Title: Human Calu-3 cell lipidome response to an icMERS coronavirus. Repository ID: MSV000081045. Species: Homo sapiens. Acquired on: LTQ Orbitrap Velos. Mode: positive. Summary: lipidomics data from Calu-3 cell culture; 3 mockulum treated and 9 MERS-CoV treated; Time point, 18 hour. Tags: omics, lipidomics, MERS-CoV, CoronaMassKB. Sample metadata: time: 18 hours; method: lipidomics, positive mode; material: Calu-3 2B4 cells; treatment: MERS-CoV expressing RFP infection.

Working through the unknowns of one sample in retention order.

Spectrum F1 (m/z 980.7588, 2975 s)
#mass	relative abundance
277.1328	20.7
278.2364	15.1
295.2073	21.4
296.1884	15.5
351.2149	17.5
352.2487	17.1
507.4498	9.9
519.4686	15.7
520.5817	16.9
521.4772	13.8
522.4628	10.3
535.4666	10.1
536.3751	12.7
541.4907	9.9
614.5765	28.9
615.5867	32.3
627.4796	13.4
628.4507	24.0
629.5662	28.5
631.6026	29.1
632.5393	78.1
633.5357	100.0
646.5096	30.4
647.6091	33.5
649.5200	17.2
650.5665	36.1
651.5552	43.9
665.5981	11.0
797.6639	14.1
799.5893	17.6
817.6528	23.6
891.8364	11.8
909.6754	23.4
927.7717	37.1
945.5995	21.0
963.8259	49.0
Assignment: Tentative composition C57H104NO11+. What was isolated is the M+2 isotope of that ion.

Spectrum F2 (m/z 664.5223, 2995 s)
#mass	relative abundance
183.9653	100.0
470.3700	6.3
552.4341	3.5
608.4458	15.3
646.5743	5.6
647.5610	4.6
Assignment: Likely inorganic or metal-containing ion. Estimated probability 0.65.

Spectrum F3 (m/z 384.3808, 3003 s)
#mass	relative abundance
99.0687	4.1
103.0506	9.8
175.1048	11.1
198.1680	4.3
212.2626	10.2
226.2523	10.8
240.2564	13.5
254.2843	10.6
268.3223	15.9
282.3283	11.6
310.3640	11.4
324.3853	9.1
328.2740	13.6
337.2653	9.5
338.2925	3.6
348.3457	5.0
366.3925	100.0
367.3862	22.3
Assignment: Ion formula C24H50NO2+; adduct and structure open.

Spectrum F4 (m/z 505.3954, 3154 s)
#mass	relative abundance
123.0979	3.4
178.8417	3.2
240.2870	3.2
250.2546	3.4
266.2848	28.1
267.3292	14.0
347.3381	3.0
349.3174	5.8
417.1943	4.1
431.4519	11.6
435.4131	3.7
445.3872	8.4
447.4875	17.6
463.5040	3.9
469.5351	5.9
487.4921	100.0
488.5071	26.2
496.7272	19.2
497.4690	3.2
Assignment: Tentative composition C30H53N2O4+. A better scan would help confirm this.

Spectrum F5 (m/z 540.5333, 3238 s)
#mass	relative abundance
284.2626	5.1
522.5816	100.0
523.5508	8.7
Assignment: Likely inorganic or metal-containing ion. Estimated probability 0.65.

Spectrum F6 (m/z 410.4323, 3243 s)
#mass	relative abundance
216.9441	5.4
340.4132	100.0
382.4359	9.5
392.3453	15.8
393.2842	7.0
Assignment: Tentative composition C27H56NO+. A better scan would help confirm this.

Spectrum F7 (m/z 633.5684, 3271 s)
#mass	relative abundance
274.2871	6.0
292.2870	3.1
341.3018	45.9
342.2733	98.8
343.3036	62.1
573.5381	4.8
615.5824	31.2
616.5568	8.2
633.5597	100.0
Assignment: Tentative composition C41H75O4+. What was isolated is the M+2 isotope of that ion.

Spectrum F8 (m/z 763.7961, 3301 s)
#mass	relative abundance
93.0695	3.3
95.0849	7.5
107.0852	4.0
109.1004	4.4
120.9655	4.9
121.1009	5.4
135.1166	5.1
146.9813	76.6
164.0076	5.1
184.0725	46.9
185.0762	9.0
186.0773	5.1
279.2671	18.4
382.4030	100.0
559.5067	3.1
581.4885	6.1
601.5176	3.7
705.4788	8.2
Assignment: The ion at 382.4030 would be the monomer if this is a proton-bound dimer. By mass alone: 135.1166 C10H15+, 121.1009 C9H13+, 95.0849 C7H11+.

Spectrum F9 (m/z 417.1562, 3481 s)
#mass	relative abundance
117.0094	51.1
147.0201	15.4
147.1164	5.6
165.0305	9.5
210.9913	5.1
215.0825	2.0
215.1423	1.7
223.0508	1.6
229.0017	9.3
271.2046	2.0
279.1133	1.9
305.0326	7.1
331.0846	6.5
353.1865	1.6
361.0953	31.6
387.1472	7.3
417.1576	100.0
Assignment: Tentatively CC(C)(C)c1ccc(OP2OCC3(COP(O)OC3)CO2)c(C(C)(C)C)c1 (C19H30O6P2, [M+H]+). Estimated probability 0.57.
Fragment ions: 147.0201 C5H8O3P+; 147.1164 C11H15+; 210.9913 C5H9O5P2+; 229.0017 C5H11O6P2+; 305.0326 C11H15O6P2+; 331.0846 C14H21O5P2+ (loss of C5H10O); 361.0953 C15H23O6P2+ (loss of C4H8); 387.1472 C18H29O5P2+ (loss of CH2O); 417.1576 precursor
Ranked candidates for C19H30O6P2 [M+H]+: CC(C)(C)c1ccc(OP2OCC3(COP(O)OC3)CO2)c(C(C)(C)C)c1: 57%; CC(C)(C)c1cccc(C(C)(C)C)c1OP1OCC2(COP(O)OC2)CO1 (in silico): 3%; other: 40%

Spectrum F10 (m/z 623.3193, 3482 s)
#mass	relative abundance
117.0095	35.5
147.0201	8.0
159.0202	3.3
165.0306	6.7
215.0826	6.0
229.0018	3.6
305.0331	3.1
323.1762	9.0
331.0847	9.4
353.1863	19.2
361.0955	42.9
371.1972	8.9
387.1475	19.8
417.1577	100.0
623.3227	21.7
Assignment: Tentative formulas, best first: C33H53O7P2+, score 0.17.

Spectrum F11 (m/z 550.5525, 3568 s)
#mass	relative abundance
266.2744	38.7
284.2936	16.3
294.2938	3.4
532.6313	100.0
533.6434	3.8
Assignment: Tentative composition C36H72NO2+. Much of the strong signal is not assigned to this ion.

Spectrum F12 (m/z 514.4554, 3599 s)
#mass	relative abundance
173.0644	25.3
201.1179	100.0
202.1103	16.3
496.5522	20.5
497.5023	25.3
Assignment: Ion formula C32H61NNaO2+; adduct and structure open. Another ion of the same compound would help confirm this.

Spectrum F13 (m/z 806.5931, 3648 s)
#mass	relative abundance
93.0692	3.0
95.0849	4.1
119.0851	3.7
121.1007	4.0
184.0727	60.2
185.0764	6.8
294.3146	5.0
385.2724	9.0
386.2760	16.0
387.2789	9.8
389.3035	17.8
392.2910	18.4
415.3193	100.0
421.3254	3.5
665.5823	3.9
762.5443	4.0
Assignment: Tentative composition C47H83NO7P+. What was isolated is the M+2 isotope of that ion. Estimated probability 0.63.

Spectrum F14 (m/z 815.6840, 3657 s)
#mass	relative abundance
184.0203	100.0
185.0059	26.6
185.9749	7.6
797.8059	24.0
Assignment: Tentative composition C47H94N2O6P+. What was isolated is the M+2 isotope of that ion.

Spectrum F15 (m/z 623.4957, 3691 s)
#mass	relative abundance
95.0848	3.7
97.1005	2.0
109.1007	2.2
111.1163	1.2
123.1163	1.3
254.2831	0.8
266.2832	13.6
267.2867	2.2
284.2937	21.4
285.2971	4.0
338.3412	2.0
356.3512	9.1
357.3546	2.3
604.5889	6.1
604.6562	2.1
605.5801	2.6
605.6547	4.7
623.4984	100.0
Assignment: Tentative composition C39H68NaO4+. Another ion of the same compound would help confirm this.
